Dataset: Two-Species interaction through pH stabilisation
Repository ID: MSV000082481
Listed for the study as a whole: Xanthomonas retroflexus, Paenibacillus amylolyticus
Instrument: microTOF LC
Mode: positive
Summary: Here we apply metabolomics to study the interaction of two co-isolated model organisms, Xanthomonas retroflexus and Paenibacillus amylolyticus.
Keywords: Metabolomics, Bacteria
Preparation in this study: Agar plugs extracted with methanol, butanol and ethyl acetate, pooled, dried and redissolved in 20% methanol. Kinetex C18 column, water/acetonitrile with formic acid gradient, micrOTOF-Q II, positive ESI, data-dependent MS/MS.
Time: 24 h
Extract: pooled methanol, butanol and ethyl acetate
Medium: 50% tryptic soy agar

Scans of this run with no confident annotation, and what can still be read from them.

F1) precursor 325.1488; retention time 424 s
strong (>30%): 167.088 [C13H11+] 177.071 [C14H9+] 178.080 179.086 [C14H11+] 195.083 [C14H11O+] 205.069 223.078 [C15H11O2+]
medium (5-30%): 105.035 [C7H5O+] 152.064 165.071 [C13H9+] 166.080 168.089 176.063 180.090 194.075 196.088 206.074 224.081 233.062
weak (<5%): 145.032 234.068 251.105 [C17H15O2+]
Interpretation: Likely formula C20H20O4 ([M+H]+, ion C20H21O4+). Estimated probability 0.86.
Chance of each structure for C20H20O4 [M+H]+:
diethyl (E)-2,3-diphenylbut-2-enedioate, CCOC(=O)C(=C(C(=O)OCC)c1ccccc1)c1ccccc1 34%
not listed 66%

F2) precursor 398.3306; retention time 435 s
strong (>30%): 352.323 [C22H42NO2+]
medium (5-30%): 98.059 [C5H8NO+] 138.129 [C9H16N+] 156.069 166.125 [C10H16NO+] 184.135 [C10H18NO2+] 212.130 [C11H18NO3+] 353.326 398.326 [precursor]
weak (<5%): 128.074 185.138 230.142 284.264 354.330
Interpretation: Tentative composition C23H44NO4+. Estimated probability 0.75.

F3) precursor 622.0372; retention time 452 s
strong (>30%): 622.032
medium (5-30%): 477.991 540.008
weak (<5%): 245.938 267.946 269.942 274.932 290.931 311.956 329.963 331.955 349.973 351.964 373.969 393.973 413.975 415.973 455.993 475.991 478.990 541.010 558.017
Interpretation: Likely inorganic or metal-containing ion. A better scan would help confirm this. Estimated probability 0.78.

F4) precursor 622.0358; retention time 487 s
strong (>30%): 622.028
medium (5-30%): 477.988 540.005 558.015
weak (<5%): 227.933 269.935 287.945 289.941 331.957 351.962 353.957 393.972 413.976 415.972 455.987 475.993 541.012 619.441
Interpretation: Likely inorganic or metal-containing ion. A better scan would help confirm this. Estimated probability 0.71.

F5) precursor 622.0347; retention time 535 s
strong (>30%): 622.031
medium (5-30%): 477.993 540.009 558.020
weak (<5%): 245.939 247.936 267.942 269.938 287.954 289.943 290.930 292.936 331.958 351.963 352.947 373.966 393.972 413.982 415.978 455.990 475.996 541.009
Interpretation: Likely inorganic or metal-containing ion. A better scan would help confirm this. Estimated probability 0.69.

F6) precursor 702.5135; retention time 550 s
strong (>30%): 561.488 [C36H65O4+] 562.492
medium (5-30%): 135.120 195.004 237.223 [C16H29O+] 251.238 [C17H31O+] 280.268 [C18H34NO+] 294.282 [C19H36NO+] 311.260 [C19H35O3+] 325.272 [C20H37O3+] 510.453 [C31H60NO4+] 563.501
weak (<5%): 535.471
Interpretation: Tentative composition C38H73NO8P+. A better scan would help confirm this. Estimated probability 0.57.

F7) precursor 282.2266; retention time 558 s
strong (>30%): 134.097 [C9H12N+] 282.223
medium (5-30%): 210.129 211.137
weak (<5%): 106.065 [C7H8N+] 119.076 135.099 169.091 170.098 212.139 224.146
Interpretation: Tentative composition C17H32NS+. Estimated probability 0.58.

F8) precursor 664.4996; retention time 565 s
strong (>30%): 523.472 [C33H63O4+] 524.475
medium (5-30%): 207.211 [C15H27+] 268.266 [C17H34NO+] 299.260 [C18H35O3+] 521.457 522.461 525.478
weak (<5%): 95.086 97.101 109.102 [C8H13+] 111.117 123.119 125.131 137.131 151.151 208.217 225.223 269.271 300.268 311.259
Interpretation: A weak lead: PE 30:0, C35H70NO8P, [M+H]+. A better scan would help confirm this. Estimated probability 0.59.

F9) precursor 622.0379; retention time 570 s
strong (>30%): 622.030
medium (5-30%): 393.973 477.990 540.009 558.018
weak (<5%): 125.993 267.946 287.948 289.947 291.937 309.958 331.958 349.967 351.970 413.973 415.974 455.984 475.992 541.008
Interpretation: Likely inorganic or metal-containing ion. A better scan would help confirm this. Estimated probability 0.78.

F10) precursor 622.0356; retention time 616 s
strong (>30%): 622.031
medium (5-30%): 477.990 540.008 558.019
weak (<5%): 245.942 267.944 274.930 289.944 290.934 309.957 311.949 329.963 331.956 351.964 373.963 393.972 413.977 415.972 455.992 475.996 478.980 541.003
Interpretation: Likely inorganic or metal-containing ion. A better scan would help confirm this. Estimated probability 0.76.

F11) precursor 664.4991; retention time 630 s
strong (>30%): 523.470 524.474
medium (5-30%): 268.265 [C17H34NO+] 299.258 [C18H35O3+] 521.459 [C33H61O4+]
weak (<5%): 95.086 109.102 111.117 123.118 137.133 207.211 225.222 269.267 300.267 522.460 525.476
Interpretation: A weak lead: PE 30:0, C35H70NO8P, [M+H]+. A better scan would help confirm this. Estimated probability 0.58.

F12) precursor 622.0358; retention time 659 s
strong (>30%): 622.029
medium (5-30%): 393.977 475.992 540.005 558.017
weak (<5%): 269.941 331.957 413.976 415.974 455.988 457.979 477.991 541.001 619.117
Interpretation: Likely inorganic or metal-containing ion. A better scan would help confirm this. Estimated probability 0.76.

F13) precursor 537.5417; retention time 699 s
strong (>30%): 282.282 [C18H36NO+]
medium (5-30%): 281.299 [C18H37N2+] 283.282 299.309 [C18H39N2O+]
weak (<5%): 254.254 284.284 299.065 310.310
Interpretation: [M+H]+ of C34H68N2O2; a weak lead is N-[2-(hexadecanoylamino)ethyl]hexadecanamide, CCCCCCCCCCCCCCCC(=O)NCCNC(=O)CCCCCCCCCCCCCCC or something close to it. Estimated probability 0.68.
Chance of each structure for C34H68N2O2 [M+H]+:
N-[2-(hexadecanoylamino)ethyl]hexadecanamide, CCCCCCCCCCCCCCCC(=O)NCCNC(=O)CCCCCCCCCCCCCCC 68%
not listed 32%

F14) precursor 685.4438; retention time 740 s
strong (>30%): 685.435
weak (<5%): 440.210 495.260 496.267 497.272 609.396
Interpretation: Tentative composition C42H63NaO4P+. Another ion of the same compound would help confirm this.

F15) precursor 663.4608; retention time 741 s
strong (>30%): 439.203 [C26H32O4P+] 495.266 [C30H40O4P+] 496.268 551.325 [C34H48O4P+]
medium (5-30%): 383.143 [C22H24O4P+] 384.146 440.210 552.329 607.387 [C38H56O4P+] 608.393
weak (<5%): 327.081 497.272 553.331
Interpretation: [M+H]+ of C42H63O4P, probably Tris(2,4-di-tert-butylphenyl)phosphate, CC(C)(C)c1ccc(OP(=O)(Oc2ccc(C(C)(C)C)cc2C(C)(C)C)Oc2ccc(C(C)(C)C)cc2C(C)(C)C)c(C(C)(C)C)c1. Class: Organic phosphoric acids and derivatives. Estimated probability 0.84.
Chance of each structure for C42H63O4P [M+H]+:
Tris(2,4-di-tert-butylphenyl)phosphate, CC(C)(C)c1ccc(OP(=O)(Oc2ccc(C(C)(C)C)cc2C(C)(C)C)Oc2ccc(C(C)(C)C)cc2C(C)(C)C)c(C(C)(C)C)c1 84%
not listed 16%

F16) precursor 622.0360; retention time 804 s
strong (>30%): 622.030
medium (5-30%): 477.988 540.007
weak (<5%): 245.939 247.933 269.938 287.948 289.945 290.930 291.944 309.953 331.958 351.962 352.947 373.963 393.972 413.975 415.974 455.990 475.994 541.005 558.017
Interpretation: Likely inorganic or metal-containing ion. A better scan would help confirm this. Estimated probability 0.74.

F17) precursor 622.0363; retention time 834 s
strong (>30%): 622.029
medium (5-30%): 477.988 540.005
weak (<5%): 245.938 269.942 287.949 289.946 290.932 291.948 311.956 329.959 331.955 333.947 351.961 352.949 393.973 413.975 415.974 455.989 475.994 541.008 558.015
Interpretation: Likely inorganic or metal-containing ion. A better scan would help confirm this. Estimated probability 0.69.
